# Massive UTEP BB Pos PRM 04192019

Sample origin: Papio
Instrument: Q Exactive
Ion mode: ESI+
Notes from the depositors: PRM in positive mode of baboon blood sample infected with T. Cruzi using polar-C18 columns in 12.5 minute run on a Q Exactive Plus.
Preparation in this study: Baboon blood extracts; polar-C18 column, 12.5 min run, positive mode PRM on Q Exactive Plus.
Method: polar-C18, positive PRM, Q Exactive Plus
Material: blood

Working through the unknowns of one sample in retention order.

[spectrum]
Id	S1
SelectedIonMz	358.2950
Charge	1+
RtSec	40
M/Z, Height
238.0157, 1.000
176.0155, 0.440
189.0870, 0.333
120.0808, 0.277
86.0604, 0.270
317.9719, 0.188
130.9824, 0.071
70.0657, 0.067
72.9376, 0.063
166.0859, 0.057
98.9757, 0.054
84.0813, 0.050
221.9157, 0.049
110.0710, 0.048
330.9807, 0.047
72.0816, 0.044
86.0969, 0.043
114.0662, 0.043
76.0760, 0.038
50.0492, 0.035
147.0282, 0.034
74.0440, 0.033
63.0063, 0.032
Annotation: Ion formula probably C20H40NO4+. The call may need more than this one scan. Some main peaks are unassigned, so the spectrum may be mixed.

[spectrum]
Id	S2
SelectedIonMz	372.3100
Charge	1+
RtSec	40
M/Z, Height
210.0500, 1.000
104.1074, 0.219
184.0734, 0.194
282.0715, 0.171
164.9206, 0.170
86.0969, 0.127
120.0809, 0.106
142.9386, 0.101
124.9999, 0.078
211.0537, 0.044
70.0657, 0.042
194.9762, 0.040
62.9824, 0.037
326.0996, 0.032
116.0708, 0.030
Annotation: Ion formula probably C21H42NO4+. A better scan would help confirm this. Some main peaks are unassigned, so the spectrum may be mixed.

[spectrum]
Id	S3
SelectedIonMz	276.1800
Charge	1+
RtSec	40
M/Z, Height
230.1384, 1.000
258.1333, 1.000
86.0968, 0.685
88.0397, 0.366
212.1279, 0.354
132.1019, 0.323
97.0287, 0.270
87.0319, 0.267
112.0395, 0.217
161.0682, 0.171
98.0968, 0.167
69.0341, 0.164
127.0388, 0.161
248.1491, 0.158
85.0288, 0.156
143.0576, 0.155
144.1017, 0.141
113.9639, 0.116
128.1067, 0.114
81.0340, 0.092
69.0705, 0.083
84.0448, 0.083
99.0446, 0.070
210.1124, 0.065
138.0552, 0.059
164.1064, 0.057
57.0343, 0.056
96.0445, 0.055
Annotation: Reads as inorganic or metal-containing ion. A better scan would help confirm this. Confidence 0.78.

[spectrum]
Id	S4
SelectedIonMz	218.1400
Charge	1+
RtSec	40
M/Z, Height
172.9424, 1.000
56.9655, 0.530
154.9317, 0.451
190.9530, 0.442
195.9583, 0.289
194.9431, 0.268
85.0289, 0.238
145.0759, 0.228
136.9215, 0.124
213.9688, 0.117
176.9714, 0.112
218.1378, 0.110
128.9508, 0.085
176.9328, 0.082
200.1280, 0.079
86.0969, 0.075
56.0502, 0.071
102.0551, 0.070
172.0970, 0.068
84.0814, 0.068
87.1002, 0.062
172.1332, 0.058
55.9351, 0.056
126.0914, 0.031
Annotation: The ion is C10H20NO4+. A better scan would help confirm this. Some main peaks are unassigned, so the spectrum may be mixed.

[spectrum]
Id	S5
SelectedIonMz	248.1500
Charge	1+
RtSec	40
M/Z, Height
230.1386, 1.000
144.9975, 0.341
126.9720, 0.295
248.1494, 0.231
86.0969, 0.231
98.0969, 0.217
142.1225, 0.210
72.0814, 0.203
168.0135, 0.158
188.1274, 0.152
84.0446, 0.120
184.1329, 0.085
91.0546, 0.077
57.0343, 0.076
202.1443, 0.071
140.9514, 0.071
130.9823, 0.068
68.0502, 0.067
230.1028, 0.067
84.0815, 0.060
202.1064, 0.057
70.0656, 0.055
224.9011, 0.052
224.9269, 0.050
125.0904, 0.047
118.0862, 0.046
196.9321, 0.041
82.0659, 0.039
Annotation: Neutral losses: H2O to 230.1386, C6H10O5 to 86.0969. Ion formula probably C11H22NO5+. A better scan would help confirm this. Confidence 0.76.

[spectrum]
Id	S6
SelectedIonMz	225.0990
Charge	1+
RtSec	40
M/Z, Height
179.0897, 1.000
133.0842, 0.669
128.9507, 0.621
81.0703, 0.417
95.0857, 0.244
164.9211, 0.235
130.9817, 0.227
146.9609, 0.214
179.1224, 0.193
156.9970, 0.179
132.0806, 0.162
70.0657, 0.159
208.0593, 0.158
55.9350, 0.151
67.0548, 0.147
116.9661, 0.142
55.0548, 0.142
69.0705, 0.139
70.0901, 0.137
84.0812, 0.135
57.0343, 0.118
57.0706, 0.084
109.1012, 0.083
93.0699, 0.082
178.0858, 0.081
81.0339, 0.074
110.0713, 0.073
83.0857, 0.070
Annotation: Reads as inorganic or metal-containing ion. A better scan would help confirm this. Confidence 0.78.

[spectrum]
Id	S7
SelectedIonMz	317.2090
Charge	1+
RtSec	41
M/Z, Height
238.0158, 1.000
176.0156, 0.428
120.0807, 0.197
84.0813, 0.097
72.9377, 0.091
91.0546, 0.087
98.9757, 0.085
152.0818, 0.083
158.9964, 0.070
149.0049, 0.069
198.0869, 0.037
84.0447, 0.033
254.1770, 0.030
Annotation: Ion formula probably C15H29N2O5+. A better scan would help confirm this. Some main peaks are unassigned, so the spectrum may be mixed.

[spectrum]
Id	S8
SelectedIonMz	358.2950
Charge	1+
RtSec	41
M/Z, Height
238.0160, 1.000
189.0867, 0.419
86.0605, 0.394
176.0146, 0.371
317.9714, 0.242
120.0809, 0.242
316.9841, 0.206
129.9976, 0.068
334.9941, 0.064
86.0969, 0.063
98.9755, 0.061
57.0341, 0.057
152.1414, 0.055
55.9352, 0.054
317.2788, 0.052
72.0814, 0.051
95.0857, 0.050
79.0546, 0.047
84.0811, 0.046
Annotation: By mass alone: 120.0809 C8H10N+, 86.0969 C5H12N+, 86.0605 C4H8NO+, 72.0814 C4H10N+, 57.0341 C3H5O+. Often a marker: 120.0809 (phenylalanine immonium); isomers are possible. No confident formula. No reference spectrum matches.

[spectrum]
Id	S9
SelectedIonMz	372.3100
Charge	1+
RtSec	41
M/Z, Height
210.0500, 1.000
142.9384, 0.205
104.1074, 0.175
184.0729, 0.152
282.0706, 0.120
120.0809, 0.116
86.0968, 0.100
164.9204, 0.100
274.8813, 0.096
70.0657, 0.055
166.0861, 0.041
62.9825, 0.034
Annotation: Ion formula probably C21H42NO4+. A better scan would help confirm this. Some main peaks are unassigned, so the spectrum may be mixed.

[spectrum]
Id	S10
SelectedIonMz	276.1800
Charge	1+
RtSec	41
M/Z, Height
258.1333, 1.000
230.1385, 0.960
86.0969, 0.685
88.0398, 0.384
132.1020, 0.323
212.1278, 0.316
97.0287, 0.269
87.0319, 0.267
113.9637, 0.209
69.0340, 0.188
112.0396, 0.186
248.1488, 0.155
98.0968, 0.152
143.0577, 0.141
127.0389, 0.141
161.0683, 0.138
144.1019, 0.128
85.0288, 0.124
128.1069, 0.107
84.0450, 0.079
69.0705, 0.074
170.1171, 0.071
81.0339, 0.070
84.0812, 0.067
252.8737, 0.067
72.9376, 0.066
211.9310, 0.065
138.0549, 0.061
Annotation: Reads as inorganic or metal-containing ion. A better scan would help confirm this. Confidence 0.78.

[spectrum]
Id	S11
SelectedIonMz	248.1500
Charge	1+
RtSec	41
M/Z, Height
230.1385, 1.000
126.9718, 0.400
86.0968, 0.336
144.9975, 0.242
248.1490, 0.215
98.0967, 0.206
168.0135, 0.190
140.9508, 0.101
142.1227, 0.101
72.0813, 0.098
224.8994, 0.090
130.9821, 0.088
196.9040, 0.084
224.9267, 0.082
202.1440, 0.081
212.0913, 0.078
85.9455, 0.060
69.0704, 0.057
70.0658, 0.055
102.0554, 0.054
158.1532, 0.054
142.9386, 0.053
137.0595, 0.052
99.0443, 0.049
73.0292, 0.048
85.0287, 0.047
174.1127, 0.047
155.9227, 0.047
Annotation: Neutral losses: H2O to 230.1385, C6H10O5 to 86.0968. Ion formula probably C11H22NO5+. A better scan would help confirm this. Confidence 0.79.

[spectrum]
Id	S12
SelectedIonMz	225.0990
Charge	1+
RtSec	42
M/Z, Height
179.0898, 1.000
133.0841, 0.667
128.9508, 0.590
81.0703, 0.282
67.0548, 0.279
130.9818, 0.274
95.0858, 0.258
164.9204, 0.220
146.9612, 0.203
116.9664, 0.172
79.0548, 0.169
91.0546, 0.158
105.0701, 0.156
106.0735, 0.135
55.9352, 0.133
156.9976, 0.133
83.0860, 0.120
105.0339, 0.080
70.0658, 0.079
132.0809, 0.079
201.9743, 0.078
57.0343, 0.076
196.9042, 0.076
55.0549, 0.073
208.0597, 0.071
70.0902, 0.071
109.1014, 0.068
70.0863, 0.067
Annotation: Reads as inorganic or metal-containing ion. A better scan would help confirm this. Confidence 0.78.

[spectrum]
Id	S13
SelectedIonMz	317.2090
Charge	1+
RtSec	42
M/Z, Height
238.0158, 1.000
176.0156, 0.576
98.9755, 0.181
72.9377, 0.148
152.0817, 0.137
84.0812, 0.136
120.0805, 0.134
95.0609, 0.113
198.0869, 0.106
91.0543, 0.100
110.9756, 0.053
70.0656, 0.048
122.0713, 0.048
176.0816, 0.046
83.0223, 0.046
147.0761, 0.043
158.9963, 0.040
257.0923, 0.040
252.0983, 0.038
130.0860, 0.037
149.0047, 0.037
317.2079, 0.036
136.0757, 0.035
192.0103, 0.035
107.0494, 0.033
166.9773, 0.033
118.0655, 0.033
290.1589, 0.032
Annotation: Ion formula probably C15H29N2O5+. A better scan would help confirm this. Some main peaks are unassigned, so the spectrum may be mixed.

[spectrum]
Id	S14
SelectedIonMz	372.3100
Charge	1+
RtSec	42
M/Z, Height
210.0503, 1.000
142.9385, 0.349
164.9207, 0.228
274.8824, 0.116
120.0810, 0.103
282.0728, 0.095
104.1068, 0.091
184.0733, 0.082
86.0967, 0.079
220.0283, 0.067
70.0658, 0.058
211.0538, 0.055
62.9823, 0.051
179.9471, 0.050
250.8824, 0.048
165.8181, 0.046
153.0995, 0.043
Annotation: Ion formula probably C21H42NO4+. A better scan would help confirm this. Some main peaks are unassigned, so the spectrum may be mixed.

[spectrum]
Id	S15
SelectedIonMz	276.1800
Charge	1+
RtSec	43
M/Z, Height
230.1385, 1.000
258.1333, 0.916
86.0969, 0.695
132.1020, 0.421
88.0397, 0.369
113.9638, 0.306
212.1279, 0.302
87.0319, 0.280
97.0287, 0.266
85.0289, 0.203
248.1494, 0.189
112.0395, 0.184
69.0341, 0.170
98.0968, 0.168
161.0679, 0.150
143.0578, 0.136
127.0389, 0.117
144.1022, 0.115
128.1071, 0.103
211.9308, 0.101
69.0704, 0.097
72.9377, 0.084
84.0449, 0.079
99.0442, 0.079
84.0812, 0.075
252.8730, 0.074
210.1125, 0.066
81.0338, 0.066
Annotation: Reads as inorganic or metal-containing ion. A better scan would help confirm this. Confidence 0.78.
